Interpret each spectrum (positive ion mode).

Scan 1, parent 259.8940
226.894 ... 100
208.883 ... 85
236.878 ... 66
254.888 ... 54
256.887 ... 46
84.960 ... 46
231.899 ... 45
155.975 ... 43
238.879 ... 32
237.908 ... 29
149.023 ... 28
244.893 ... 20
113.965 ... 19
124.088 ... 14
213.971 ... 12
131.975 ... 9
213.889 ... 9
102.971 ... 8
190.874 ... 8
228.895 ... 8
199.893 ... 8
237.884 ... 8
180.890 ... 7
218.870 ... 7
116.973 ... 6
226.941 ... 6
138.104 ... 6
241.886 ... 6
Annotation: Reads as inorganic or metal-containing ion. (p = 0.80). Retention time: 7.9 min.

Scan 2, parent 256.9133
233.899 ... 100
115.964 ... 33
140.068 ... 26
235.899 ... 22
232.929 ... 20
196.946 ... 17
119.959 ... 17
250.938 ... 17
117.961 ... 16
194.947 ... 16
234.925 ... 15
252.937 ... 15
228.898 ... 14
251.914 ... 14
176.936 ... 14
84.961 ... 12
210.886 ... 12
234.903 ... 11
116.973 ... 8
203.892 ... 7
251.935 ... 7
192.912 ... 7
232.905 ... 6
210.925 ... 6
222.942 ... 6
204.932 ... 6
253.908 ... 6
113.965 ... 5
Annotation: Reads as inorganic or metal-containing ion. (p = 0.80). Retention time: 7.8 min.

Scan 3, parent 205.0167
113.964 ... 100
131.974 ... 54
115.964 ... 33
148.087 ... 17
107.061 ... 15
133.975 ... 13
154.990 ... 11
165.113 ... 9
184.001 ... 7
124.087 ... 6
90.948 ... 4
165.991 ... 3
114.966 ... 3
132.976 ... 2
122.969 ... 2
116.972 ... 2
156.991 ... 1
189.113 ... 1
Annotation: Likely iron adduct ion: FeC7H9N4+. (p = 0.77). Retention time: 7.8 min.

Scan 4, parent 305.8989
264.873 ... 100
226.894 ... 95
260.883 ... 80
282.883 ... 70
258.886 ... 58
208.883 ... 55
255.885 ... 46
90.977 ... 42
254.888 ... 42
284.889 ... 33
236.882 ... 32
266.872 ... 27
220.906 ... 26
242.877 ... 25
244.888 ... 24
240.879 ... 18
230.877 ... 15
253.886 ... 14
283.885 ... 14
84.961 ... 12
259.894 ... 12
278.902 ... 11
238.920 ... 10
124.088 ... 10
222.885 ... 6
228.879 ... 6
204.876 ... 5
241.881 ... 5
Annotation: Reads as inorganic or metal-containing ion. (p = 0.80). Retention time: 7.8 min.

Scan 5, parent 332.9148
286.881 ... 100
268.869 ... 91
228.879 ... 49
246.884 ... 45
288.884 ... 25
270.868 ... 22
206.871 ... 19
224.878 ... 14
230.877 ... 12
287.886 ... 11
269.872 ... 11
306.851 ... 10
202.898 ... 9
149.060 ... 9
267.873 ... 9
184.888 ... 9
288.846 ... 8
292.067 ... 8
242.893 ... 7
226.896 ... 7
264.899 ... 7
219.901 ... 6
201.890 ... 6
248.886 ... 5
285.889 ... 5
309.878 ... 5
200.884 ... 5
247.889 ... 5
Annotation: Reads as inorganic or metal-containing ion. (p = 0.80). Retention time: 7.9 min.

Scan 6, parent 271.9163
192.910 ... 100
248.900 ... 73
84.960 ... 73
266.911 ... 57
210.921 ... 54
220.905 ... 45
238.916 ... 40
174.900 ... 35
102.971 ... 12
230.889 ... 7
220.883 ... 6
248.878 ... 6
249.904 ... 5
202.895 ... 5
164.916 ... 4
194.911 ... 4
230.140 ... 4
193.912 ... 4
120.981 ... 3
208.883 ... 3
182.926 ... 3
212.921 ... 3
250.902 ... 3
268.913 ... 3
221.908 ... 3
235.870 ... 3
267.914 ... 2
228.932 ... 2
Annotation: Reads as inorganic or metal-containing ion. (p = 0.80). Retention time: 7.9 min.

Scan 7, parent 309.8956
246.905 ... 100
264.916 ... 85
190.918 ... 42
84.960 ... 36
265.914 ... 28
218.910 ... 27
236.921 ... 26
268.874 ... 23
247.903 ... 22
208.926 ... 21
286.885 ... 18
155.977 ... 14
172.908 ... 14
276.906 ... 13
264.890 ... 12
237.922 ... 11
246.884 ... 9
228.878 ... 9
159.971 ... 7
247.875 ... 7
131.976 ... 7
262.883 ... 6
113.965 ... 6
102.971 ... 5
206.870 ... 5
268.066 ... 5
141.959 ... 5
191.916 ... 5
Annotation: Reads as inorganic or metal-containing ion. (p = 0.80). Retention time: 7.9 min.

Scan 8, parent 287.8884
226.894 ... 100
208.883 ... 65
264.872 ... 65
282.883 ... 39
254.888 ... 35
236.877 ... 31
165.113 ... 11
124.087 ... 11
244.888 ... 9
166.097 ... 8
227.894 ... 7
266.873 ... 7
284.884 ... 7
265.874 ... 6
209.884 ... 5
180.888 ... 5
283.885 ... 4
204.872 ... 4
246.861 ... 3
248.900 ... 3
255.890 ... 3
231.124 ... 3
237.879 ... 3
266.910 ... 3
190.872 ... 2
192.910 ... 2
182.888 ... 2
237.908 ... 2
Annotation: Reads as inorganic or metal-containing ion. (p = 0.80). Retention time: 7.9 min.

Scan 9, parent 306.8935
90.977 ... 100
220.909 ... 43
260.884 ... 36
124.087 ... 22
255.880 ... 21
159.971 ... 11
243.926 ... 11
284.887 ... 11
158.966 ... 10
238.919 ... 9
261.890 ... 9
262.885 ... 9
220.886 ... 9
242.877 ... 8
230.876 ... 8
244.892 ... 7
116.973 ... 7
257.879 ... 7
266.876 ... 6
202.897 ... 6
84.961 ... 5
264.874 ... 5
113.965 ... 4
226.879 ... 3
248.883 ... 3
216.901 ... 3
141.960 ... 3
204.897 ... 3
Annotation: Reads as inorganic or metal-containing ion. (p = 0.80). Retention time: 7.8 min.

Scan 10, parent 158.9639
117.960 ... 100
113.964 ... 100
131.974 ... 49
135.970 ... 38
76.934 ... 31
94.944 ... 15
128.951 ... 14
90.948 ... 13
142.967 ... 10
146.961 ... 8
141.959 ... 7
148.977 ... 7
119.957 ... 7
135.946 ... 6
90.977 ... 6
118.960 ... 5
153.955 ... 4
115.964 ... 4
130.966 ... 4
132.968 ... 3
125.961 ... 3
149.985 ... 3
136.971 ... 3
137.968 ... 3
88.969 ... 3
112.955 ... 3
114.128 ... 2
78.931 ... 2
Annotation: Reads as inorganic or metal-containing ion. (p = 0.80). Retention time: 7.8 min.

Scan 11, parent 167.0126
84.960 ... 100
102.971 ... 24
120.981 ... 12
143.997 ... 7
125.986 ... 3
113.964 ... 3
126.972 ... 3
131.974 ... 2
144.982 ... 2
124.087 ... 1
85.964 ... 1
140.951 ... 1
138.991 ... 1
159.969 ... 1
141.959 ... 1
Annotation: Reads as inorganic or metal-containing ion. (p = 0.80). Retention time: 7.9 min.

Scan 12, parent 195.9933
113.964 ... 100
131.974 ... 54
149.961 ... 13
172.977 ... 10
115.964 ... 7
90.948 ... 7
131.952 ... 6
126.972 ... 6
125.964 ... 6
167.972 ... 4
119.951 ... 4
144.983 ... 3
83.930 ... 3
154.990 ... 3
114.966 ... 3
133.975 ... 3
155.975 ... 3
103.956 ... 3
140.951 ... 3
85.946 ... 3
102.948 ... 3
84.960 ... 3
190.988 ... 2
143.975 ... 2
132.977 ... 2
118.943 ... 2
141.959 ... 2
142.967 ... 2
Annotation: Reads as inorganic or metal-containing ion. (p = 0.80). Retention time: 7.9 min.

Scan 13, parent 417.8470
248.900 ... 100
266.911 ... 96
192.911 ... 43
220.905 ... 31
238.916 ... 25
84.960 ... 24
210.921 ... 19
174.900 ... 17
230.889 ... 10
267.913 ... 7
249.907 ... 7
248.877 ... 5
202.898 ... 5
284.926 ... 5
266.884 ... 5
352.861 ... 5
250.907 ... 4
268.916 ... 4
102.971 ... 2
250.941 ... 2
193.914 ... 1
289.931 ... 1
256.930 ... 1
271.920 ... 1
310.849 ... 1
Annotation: Reads as inorganic or metal-containing ion. (p = 0.80). Retention time: 7.9 min.

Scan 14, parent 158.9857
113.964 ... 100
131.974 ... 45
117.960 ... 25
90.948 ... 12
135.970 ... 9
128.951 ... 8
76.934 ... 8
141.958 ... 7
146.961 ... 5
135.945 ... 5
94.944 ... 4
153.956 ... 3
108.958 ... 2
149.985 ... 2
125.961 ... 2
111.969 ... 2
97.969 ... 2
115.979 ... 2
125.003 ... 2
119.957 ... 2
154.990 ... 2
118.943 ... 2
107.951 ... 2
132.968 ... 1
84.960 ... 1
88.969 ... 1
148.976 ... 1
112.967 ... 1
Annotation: Reads as inorganic or metal-containing ion. (p = 0.80). Retention time: 7.9 min.

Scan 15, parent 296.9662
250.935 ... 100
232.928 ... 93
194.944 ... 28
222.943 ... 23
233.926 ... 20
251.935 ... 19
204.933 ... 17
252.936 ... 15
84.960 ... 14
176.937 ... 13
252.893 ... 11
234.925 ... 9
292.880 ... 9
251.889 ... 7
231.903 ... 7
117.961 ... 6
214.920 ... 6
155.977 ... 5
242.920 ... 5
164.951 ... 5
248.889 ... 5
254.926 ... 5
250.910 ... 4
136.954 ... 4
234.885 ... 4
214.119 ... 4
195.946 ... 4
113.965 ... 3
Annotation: Reads as inorganic or metal-containing ion. (p = 0.80). Retention time: 7.9 min.

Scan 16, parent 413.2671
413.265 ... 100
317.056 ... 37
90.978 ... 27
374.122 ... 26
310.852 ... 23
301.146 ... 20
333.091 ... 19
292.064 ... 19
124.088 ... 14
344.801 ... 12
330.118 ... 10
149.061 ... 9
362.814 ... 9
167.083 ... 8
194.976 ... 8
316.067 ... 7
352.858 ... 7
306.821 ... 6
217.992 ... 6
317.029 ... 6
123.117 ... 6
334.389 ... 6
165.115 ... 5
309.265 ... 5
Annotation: Tentative composition C24H38NaO4+. This scan alone may not settle the call. Much of the strong signal is not assigned to this ion. Retention time: 7.8 min.

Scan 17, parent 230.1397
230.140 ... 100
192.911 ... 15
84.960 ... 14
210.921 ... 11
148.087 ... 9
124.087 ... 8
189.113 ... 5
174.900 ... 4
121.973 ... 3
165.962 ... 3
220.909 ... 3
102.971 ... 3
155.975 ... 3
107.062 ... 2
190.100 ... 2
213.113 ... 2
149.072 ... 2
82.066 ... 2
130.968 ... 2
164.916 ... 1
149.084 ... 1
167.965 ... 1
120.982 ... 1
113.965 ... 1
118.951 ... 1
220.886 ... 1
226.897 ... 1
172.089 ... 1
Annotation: Tentative composition C12H16N5+. Retention time: 7.9 min.

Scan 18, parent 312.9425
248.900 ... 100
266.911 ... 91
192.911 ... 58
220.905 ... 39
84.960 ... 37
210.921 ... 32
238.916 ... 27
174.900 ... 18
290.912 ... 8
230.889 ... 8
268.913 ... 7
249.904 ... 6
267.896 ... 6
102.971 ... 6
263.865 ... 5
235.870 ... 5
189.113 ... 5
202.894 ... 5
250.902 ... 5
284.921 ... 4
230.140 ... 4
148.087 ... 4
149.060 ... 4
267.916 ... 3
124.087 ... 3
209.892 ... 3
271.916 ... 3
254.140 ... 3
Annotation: Reads as inorganic or metal-containing ion. (p = 0.80). Retention time: 7.9 min.

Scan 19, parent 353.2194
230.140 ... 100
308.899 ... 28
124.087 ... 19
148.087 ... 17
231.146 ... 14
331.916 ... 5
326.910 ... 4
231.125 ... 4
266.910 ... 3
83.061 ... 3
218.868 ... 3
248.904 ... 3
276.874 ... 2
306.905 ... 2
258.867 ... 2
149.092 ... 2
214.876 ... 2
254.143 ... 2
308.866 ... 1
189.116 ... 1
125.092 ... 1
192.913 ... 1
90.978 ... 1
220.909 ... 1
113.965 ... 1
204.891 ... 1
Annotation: Likely magnesium adduct ion: MgC13H35N3O4S+. (p = 0.71). Retention time: 7.8 min.

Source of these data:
Listed for the study as a whole: Homo sapiens, environmental samples
Mass spectrometer: Orbitrap (Q-Exactive)
Preparation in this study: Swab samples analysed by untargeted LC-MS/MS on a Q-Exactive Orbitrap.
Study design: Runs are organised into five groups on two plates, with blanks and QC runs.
Material: swab
Accession: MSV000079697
